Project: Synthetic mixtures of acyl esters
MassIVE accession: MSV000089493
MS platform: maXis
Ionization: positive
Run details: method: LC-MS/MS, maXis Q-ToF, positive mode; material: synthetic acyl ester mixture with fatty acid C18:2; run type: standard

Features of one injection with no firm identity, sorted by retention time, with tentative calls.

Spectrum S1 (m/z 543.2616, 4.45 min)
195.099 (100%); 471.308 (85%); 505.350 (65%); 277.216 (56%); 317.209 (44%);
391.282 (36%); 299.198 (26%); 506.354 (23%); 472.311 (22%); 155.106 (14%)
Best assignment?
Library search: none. No formula scored well.

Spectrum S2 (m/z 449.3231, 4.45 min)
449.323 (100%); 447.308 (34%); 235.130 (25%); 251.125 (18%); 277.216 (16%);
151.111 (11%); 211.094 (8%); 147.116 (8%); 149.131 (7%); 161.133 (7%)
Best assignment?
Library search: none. No formula scored well.

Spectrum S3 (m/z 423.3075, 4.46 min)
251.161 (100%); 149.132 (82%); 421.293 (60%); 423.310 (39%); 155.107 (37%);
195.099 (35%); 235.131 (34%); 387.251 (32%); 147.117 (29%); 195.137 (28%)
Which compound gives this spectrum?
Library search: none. No formula scored well. Low-mass fragments fit 155.107 C9H15O2+.

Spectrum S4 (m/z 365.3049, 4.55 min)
193.122 (100%) C12H17O2+ (C11H24O lost); 165.091 (37%) C10H13O2+; 151.111 (26%); 277.216 (21%); 291.196 (15%);
194.125 (11%); 165.127 (10%); 147.116 (10%); 179.105 (9%); 263.200 (8%) C17H27O2+ (C6H14O lost)
Annotation?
Best ion formula, uncertain: C23H41O3+. Confidence 0.85.

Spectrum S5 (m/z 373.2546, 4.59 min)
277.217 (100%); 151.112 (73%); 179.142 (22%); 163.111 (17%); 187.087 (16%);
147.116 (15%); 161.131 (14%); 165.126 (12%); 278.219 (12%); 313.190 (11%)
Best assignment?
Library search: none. No formula scored well.

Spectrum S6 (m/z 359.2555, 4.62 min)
359.255 (100%) C21H36NaO3+ precursor; 317.207 (32%) C18H30NaO3+ (C3H6 lost); 147.116 (9%); 337.200 (6%); 149.131 (5%);
318.209 (4%); 163.147 (4%); 177.128 (3%); 282.224 (3%); 301.232 (3%)
What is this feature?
C21H36NaO3+; most likely C21H36O3 as [M+Na]+. No structure assigned. Confidence 0.87.

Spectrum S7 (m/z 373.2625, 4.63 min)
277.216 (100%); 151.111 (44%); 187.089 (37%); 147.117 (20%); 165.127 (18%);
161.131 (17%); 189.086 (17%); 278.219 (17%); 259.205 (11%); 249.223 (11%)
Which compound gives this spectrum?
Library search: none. No formula scored well.

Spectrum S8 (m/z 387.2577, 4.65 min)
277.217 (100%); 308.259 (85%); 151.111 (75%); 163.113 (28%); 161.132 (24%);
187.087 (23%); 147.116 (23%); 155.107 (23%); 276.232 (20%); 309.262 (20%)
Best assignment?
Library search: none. No formula scored well.

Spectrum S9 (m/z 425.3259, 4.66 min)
149.132 (100%); 159.117 (50%); 195.138 (47%) C12H19O2+; 177.126 (26%); 177.163 (18%) C13H21+;
195.175 (18%); 155.106 (13%) C9H15O2+; 147.115 (11%); 150.135 (11%); 160.121 (11%)
Best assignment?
Best ion formula, uncertain: C25H45O5+. Confidence 0.87.

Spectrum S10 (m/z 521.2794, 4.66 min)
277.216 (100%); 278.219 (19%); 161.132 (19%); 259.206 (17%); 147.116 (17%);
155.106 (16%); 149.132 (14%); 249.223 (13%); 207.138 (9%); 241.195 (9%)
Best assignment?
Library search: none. No formula scored well.

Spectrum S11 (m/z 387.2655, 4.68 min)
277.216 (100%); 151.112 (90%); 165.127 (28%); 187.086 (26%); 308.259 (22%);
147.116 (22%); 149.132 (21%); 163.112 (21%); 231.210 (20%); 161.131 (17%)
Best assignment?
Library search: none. No formula scored well.

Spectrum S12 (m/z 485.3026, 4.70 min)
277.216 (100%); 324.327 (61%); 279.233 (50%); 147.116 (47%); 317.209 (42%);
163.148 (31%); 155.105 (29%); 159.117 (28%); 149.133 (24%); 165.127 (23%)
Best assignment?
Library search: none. No formula scored well.

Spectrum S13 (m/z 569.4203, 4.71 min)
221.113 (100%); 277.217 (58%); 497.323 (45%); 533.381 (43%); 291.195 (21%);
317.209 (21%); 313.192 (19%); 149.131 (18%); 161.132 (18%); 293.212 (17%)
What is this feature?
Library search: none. No formula scored well.

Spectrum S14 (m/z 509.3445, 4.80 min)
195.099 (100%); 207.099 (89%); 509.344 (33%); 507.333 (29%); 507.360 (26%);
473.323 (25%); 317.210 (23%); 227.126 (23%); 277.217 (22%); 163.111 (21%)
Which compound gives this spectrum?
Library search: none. No formula scored well. Precursor loses 2 H2O to 473.323.

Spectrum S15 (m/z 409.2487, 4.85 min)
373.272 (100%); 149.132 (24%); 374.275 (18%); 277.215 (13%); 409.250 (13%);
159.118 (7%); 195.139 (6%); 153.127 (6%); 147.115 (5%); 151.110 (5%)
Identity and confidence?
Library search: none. No formula scored well. Precursor loses HCl to 373.272.

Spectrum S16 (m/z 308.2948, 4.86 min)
308.295 (100%) C20H38NO+ precursor; 156.138 (34%) C9H18NO+ (C11H20 lost); 170.154 (31%) C10H20NO+ (C10H18 lost); 198.185 (21%) C12H24NO+ (C8H14 lost); 184.169 (15%) C11H22NO+ (C9H16 lost);
168.137 (14%); 154.123 (12%) C9H16NO+ (C11H22 lost); 212.201 (12%) C13H26NO+ (C7H12 lost); 226.217 (10%) C14H28NO+ (C6H10 lost); 182.154 (10%) C11H20NO+ (C9H18 lost)
Annotation?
Tentatively the lipid FA 18:2 amide of dimethylamine (C20H37NO, [M+H]+). Confidence 0.57.

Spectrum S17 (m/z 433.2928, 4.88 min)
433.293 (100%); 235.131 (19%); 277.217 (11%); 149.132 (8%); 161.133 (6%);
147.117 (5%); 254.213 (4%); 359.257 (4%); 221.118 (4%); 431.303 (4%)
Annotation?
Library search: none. No formula scored well.

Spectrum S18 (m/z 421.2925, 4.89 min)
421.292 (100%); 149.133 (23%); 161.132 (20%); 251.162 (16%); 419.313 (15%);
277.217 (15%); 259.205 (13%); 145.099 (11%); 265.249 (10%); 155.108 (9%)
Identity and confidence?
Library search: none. No formula scored well.

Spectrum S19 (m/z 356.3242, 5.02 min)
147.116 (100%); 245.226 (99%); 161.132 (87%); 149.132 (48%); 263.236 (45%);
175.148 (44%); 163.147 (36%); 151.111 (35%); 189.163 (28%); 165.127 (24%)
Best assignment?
Best ion formula, uncertain: C22H43O3+. What was isolated is the M+1 isotope of that ion. Confidence 0.66.

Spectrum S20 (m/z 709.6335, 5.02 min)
263.237 (100%) C18H31O+; 337.310 (76%) C22H41O2+; 245.226 (66%) C18H29+; 338.314 (19%); 264.240 (19%);
246.230 (12%); 179.179 (10%) C13H23+; 179.142 (10%) C12H19O+; 281.248 (9%) C18H33O2+; 165.126 (8%)
What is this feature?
Best ion formula, uncertain: C44H85O6+. Confidence 0.83.

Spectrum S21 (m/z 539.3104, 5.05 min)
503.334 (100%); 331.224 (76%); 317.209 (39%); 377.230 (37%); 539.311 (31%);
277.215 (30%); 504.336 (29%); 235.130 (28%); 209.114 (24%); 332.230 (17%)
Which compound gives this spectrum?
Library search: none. No formula scored well. Precursor loses HCl to 503.334.

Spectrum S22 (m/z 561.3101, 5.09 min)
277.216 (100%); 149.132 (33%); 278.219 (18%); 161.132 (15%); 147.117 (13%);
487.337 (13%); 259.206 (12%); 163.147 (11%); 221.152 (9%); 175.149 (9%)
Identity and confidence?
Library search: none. No formula scored well.

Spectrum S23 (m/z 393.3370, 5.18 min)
277.216 (100%); 151.111 (63%); 161.132 (34%); 179.143 (29%) C12H19O+; 147.117 (28%);
249.220 (19%); 278.220 (18%); 149.133 (17%); 165.128 (17%); 163.112 (12%)
Which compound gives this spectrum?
Best ion formula, uncertain: C25H45O3+. Confidence 0.87.

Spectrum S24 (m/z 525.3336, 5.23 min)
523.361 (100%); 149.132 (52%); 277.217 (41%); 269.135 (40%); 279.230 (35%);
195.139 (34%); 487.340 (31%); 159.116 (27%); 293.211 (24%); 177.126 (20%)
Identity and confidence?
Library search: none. No formula scored well.

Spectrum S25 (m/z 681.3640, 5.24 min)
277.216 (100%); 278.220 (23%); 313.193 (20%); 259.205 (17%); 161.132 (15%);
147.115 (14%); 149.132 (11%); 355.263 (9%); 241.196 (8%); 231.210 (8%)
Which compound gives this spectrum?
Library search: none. No formula scored well.

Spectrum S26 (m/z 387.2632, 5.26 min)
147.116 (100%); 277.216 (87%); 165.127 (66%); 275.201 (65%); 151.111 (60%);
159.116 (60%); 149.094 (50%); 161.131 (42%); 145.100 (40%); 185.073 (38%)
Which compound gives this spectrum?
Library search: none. No formula scored well.

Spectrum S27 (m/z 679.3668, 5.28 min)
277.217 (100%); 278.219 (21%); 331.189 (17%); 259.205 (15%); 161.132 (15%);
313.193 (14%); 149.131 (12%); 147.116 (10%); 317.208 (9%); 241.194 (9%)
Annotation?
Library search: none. No formula scored well.

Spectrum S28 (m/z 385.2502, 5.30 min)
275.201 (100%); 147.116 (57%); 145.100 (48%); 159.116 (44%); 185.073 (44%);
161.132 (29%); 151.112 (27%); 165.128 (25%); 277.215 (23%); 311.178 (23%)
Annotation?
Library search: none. No formula scored well.

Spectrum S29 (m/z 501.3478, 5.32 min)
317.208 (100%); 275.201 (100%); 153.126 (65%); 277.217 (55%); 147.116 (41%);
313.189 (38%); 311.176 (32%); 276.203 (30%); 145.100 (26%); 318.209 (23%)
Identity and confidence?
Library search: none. No formula scored well.

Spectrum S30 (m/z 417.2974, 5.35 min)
417.297 (100%) C24H42NaO4+ precursor; 149.132 (42%); 147.116 (30%); 159.116 (17%); 203.177 (14%);
163.147 (14%); 153.129 (11%); 151.106 (11%); 161.134 (11%); 247.243 (11%) C18H31+ (C6H11NaO4 lost)
What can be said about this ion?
Best ion formula, uncertain: C24H42NaO4+. Confidence 0.57.

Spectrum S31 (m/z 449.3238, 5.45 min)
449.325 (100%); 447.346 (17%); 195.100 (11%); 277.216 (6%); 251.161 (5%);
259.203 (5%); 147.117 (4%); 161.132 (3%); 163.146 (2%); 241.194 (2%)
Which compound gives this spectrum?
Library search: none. No formula scored well.

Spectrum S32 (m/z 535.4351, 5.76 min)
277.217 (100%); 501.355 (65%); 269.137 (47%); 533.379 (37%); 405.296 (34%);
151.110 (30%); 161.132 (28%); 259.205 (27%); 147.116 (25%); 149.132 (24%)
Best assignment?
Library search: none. No formula scored well.

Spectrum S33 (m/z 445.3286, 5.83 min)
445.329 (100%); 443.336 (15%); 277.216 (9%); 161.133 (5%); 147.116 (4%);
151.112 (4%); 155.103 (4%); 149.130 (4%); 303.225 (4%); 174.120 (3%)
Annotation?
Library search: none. No formula scored well.

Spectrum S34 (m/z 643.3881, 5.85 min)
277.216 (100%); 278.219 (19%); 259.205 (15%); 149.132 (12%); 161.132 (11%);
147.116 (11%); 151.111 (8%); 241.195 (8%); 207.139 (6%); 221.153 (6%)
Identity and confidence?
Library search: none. No formula scored well.
